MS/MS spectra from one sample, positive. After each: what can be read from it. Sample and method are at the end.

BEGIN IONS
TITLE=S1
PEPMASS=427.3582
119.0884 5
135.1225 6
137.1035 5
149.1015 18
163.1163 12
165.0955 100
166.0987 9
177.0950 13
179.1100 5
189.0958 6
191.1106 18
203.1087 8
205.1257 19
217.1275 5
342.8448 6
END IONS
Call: The ion is C29H47O2+. A better scan would help confirm this. Some main peaks are unassigned, so the spectrum may be mixed. Retention 8.3 min.

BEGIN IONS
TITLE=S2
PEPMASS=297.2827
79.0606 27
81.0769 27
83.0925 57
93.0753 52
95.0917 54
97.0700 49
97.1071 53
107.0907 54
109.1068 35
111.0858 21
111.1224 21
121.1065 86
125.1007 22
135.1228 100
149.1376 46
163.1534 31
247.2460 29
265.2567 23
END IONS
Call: The ion is C19H37O2+. Some main peaks are unassigned, so the spectrum may be mixed. Retention 8.1 min.

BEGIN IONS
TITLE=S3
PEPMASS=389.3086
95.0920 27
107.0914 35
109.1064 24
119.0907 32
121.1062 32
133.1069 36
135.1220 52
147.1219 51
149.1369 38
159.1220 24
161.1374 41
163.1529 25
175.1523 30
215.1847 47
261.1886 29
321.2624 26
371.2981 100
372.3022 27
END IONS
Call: The ion is C25H41O3+. A better scan would help confirm this. Some main peaks are unassigned, so the spectrum may be mixed. Retention 7.0 min.

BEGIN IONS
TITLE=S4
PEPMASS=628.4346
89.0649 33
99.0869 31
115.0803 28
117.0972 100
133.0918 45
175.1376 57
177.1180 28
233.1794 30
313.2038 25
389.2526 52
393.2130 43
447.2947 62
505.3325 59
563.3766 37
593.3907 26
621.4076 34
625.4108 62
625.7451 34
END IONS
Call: Likely siloxane background ion. A better scan would help confirm this. Confidence 0.90. Retention 9.0 min.

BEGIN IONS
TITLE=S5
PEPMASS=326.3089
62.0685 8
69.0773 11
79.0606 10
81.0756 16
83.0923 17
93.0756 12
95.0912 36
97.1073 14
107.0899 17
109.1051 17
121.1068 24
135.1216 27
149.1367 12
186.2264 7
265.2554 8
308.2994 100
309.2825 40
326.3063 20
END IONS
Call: Likely formula C20H39NO2 ([M+H]+, ion C20H40NO2+). Some main peaks are unassigned, so the spectrum may be mixed. Retention 7.7 min.

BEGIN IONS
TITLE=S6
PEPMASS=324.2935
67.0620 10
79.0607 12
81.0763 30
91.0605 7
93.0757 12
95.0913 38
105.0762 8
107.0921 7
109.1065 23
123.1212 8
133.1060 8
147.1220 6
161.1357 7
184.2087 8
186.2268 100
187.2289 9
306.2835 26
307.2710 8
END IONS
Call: The ion is C20H38NO2+. Some main peaks are unassigned, so the spectrum may be mixed. Retention 7.3 min.

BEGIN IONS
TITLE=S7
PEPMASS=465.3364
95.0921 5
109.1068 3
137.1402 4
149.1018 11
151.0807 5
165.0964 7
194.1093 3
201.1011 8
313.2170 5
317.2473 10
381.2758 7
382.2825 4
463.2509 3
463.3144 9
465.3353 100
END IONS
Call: Ion formula probably C29H46NaO3+. Another ion of the same compound would help confirm this. Retention 7.4 min.

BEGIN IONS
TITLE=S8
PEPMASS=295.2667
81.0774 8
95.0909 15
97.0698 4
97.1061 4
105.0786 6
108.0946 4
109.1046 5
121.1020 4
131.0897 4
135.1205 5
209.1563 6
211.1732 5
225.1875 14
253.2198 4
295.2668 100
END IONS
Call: Ion formula probably C19H35O2+. A better scan would help confirm this. Retention 7.5 min.

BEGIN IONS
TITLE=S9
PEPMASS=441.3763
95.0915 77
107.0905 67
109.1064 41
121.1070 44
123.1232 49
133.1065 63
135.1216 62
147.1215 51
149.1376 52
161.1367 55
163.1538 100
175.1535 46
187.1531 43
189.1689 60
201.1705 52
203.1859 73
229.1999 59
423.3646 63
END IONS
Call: The ion is C30H49O2+. A better scan would help confirm this. Some main peaks are unassigned, so the spectrum may be mixed. Retention 7.6 min.

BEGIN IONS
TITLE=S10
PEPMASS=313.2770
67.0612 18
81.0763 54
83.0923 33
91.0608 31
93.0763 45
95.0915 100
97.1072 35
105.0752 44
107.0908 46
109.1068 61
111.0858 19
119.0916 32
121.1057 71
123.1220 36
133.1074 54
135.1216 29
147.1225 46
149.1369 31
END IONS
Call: Ion formula probably C19H37O3+. A better scan would help confirm this. Some main peaks are unassigned, so the spectrum may be mixed. Retention 7.7 min.

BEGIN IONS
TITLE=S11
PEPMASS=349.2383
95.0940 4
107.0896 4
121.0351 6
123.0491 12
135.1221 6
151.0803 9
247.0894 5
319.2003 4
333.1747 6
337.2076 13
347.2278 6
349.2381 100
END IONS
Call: Ion formula probably C21H33O4+. A better scan would help confirm this. Retention 6.9 min.

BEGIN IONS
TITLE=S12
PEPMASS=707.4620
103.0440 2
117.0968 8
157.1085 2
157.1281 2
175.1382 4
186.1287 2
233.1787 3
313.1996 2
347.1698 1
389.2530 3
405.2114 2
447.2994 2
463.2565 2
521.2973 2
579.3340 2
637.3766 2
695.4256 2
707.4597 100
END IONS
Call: Ion formula probably C34H68NaO13+. A better scan would help confirm this. Retention 8.1 min.

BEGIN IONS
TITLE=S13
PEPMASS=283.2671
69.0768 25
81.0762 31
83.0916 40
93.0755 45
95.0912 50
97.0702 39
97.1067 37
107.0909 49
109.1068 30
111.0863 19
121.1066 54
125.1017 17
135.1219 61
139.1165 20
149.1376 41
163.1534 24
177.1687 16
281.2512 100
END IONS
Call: Ion formula probably C18H35O2+. Some main peaks are unassigned, so the spectrum may be mixed. Retention 7.2 min.

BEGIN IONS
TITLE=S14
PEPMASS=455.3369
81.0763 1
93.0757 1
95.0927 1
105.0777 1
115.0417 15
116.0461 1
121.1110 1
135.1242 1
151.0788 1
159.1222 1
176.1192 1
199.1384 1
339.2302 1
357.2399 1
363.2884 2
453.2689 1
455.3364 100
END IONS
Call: The ion is C24H48NaO6+. A better scan would help confirm this. Retention 7.3 min.

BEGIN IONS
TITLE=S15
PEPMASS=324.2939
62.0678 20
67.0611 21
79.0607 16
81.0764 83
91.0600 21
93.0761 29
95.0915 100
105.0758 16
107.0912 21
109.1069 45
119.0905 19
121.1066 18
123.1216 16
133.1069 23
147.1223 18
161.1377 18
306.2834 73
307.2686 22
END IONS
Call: Ion formula probably C20H38NO2+. A better scan would help confirm this. Some main peaks are unassigned, so the spectrum may be mixed. Retention 7.3 min.

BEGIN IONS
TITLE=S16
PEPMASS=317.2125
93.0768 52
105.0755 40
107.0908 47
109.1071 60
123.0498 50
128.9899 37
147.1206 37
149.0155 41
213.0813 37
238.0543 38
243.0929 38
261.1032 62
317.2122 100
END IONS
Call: The ion is C20H29O3+. A better scan would help confirm this. Some main peaks are unassigned, so the spectrum may be mixed. Retention 6.8 min.

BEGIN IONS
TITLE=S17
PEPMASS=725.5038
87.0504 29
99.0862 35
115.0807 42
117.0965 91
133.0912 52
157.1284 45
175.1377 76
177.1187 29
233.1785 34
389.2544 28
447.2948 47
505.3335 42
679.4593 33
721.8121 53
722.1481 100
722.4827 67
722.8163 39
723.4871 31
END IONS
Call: Neutral losses: C2H6O to 679.4593. Retention 9.8 min.

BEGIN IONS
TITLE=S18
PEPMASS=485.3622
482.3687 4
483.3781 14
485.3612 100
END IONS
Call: The ion is C29H50NaO4+. Another ion of the same compound would help confirm this. Retention 8.3 min.

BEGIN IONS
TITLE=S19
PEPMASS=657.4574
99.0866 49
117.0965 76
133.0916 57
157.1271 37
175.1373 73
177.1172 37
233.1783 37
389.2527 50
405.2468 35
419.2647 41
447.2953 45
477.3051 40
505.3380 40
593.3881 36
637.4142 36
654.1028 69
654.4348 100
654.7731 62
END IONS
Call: Ion formula probably C34H66NaO10+. This spectrum alone may not be enough to confirm it. Some main peaks are unassigned, so the spectrum may be mixed. Retention 9.5 min.

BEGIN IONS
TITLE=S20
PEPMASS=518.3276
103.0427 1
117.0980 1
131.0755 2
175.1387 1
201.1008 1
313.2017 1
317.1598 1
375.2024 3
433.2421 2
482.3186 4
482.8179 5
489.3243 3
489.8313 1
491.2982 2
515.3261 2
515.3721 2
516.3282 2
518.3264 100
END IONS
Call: Ion formula probably C26H49NO7P+. A better scan would help confirm this. Retention 7.1 min.

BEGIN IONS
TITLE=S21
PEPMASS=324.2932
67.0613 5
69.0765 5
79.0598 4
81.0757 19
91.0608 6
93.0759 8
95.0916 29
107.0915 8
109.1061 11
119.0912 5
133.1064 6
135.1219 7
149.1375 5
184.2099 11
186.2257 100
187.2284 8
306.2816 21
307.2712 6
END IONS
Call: The ion is C20H38NO2+. Some main peaks are unassigned, so the spectrum may be mixed. Retention 7.4 min.

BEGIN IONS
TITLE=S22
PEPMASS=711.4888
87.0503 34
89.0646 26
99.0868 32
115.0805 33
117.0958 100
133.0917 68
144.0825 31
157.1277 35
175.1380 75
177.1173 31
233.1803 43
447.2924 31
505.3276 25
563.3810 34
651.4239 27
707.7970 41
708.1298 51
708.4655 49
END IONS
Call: By mass alone: 144.0825 C10H10N+. Retention 9.2 min.

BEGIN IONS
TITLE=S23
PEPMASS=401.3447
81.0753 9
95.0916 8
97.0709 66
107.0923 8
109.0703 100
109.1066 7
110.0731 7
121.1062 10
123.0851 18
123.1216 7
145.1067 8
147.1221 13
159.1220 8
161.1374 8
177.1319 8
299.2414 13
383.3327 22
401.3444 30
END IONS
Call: Likely formula C27H44O2 ([M+H]+, ion C27H45O2+). Some main peaks are unassigned, so the spectrum may be mixed. Retention 8.2 min.

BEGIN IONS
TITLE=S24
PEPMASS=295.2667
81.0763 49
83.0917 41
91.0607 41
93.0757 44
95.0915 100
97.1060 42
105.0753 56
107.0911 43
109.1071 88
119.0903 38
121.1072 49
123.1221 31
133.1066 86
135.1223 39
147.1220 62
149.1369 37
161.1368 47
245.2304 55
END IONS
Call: Ion formula probably C19H35O2+. Some main peaks are unassigned, so the spectrum may be mixed. Retention 7.8 min.

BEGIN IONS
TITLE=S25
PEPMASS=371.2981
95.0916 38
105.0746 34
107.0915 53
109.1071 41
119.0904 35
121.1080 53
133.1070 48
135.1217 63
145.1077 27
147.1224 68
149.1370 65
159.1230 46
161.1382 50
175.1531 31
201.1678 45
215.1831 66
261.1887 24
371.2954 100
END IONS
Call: Ion formula probably C25H39O2+. A better scan would help confirm this. Some main peaks are unassigned, so the spectrum may be mixed. Retention 7.0 min.

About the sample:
Organism: Mus musculus
Acquired on: impact
Sample metadata: treatment: Trypanosoma cruzi infection (CL+Luc); health: Chagas disease (infected); infection phase: post; method: LC-MS C18 positive ESI, maXis Impact; latitude and longitude as deposited: 32.84 N, 117.26 W; time: day 17 post-infection; extract: 50% methanol; material: feces
Tags: Chagas, fecal, Trypanosoma cruzi
